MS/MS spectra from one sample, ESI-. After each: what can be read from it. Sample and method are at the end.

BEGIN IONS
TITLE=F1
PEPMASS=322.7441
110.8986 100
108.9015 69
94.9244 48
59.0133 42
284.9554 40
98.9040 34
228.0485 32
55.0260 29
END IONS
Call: Likely inorganic or metal-containing ion. (p = 0.65). Eluted at 21.7 min. Energy setting: 35.

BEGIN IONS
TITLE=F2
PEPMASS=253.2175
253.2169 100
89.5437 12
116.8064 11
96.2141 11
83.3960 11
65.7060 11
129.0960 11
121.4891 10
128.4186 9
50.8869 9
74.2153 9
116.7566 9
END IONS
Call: Tentative composition C16H29O2-. A better scan would help confirm this. Eluted at 21.7 min. Energy setting: 35.

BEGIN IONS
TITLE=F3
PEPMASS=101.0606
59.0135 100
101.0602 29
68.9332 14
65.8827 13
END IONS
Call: Tentative composition C5H9O2-. (p = 0.62). Eluted at 21.7 min. Energy setting: 35.
Assigned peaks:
59.0135: C2H3O2- (C3H6 lost)
101.0602: C5H9O2- (precursor)

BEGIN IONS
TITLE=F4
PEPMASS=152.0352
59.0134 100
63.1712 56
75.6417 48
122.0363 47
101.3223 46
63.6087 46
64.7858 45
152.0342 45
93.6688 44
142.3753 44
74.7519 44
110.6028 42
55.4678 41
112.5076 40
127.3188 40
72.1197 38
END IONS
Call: Likely formula C7H7NO3 ([M-H]-, ion C7H6NO3-). Some main peaks are unassigned, so the spectrum may be mixed. Eluted at 21.7 min. Energy setting: 35.

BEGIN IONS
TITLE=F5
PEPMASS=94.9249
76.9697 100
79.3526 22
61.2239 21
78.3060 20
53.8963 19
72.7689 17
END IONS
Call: Likely inorganic or metal-containing ion. A better scan would help confirm this. (p = 0.78). Eluted at 21.8 min. Energy setting: 35.

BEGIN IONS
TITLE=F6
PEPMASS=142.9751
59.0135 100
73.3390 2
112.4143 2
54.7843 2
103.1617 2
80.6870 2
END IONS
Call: Tentative composition C2H4ClO5-. This ion alone may not settle the call. (p = 0.83) The spectrum may be mixed. Eluted at 21.8 min. Energy setting: 35.

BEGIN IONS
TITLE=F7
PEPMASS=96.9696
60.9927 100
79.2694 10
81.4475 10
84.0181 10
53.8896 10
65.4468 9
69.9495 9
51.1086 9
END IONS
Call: Tentative composition CH2ClO3-. A better scan would help confirm this. (p = 0.88). Eluted at 21.8 min. Energy setting: 35.
Assigned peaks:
60.9927: CHO3- (HCl lost)
Ranked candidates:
0.20 Carbonic acid, O=C(O)O as [M+Cl]-
0.05 chloromethanetriol, OC(O)(O)Cl as [M-H]-
0.75 none of these

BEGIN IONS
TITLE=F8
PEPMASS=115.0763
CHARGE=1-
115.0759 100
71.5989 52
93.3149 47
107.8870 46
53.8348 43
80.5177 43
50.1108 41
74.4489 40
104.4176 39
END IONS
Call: Tentative composition C6H11O2-. A better scan would help confirm this. Some main peaks are unassigned, so the spectrum may be mixed. Eluted at 21.8 min. Energy setting: 35.

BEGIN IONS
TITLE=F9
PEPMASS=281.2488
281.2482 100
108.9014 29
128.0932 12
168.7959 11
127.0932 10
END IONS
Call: Tentative composition C18H33O2-. Eluted at 21.8 min. Energy setting: 35.

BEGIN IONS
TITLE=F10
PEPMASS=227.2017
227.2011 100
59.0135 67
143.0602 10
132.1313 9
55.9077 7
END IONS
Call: Likely formula C14H28O2 ([M-H]-, ion C14H27O2-). (p = 0.77). Eluted at 21.8 min. Energy setting: 35.
Assigned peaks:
59.0135: C2H3O2-
227.2011: C14H27O2- (precursor)
Ranked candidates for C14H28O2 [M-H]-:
0.25 Dodecyl acetate, CCCCCCCCCCCCOC(C)=O
0.04 dodecan-6-yl acetate, CCCCCCC(CCCCC)OC(C)=O
0.03 10-methylundecyl acetate, CC(=O)OCCCCCCCCCC(C)C
0.68 none of these

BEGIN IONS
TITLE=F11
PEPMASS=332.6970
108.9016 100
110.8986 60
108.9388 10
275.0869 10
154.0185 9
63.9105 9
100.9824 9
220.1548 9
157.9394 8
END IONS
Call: Likely inorganic or metal-containing ion. (p = 0.65). Eluted at 21.8 min. Energy setting: 35.

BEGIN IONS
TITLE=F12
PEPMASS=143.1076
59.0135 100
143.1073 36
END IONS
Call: Likely formula C8H16O2 ([M-H]-, ion C8H15O2-). A better scan would help confirm this. (p = 0.79). Eluted at 21.8 min. Energy setting: 35.
Assigned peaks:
59.0135: C2H3O2- (C6H12 lost)
143.1073: C8H15O2- (precursor)
Ranked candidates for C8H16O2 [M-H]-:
0.22 Hexyl acetate, CCCCCCOC(C)=O
0.78 none of these

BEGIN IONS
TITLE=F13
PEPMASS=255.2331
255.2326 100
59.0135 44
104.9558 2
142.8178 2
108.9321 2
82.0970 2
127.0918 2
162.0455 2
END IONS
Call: Tentative composition C16H31O2-. (p = 0.89). Eluted at 21.8 min. Energy setting: 35.
Assigned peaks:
59.0135: C2H3O2-
255.2326: C16H31O2- (precursor)
Ranked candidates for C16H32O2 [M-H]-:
0.10 tetradecan-2-yl acetate, CCCCCCCCCCCCC(C)OC(C)=O
0.07 Tetradecyl acetate, CCCCCCCCCCCCCCOC(C)=O
0.06 tetradecan-6-yl acetate, CCCCCCCCC(CCCCC)OC(C)=O
0.06 tetradecan-7-yl acetate, CCCCCCCC(CCCCCC)OC(C)=O
0.71 none of these

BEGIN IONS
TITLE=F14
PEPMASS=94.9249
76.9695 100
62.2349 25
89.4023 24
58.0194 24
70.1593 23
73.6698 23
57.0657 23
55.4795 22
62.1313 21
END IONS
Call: Likely inorganic or metal-containing ion. A better scan would help confirm this. (p = 0.78). Eluted at 21.8 min. Energy setting: 35.

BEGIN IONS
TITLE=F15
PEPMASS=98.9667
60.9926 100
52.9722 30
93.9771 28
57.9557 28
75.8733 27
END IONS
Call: Likely inorganic or metal-containing ion. (p = 0.65). Eluted at 21.8 min. Energy setting: 35.

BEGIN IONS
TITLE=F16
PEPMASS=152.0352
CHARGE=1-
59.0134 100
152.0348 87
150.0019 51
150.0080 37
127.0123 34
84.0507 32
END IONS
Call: The ion is C7H6NO3-. Eluted at 21.9 min. Energy setting: 35.

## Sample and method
Organism or sample type: Vibrio cholerae
Mass spectrometer: Thermo Fusion Orbitrap
This injection: material: bacterial cells; strain: N16961 background; method: hilic neg; sample source: Bacterial origin; factor: mutanat
Dataset: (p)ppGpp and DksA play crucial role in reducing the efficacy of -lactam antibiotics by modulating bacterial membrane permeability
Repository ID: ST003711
